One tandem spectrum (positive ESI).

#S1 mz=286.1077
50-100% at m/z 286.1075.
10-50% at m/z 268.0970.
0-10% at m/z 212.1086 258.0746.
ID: Ion C16H16NO4+, likely [M+H]+ of C16H15NO4; structure open. Retention 15.6 min.
Possible structures for C16H15NO4 [M+H]+ (probability): Coumarin 343, O=C(O)c1cc2cc3c4c(c2oc1=O)CCCN4CCC3: 29%; something else: 71%
Peak assignments: 268.0970 C16H14NO3+ loss of H2O; 286.1075 precursor

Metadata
Source given for the study: environmental samples
Instrument: Q Exactive
Preparation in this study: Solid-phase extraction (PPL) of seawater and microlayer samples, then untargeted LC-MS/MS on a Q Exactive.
Material: total organic matter
Extract: solid-phase extraction (PPL)
Setting: seaspray mesocosm
Title: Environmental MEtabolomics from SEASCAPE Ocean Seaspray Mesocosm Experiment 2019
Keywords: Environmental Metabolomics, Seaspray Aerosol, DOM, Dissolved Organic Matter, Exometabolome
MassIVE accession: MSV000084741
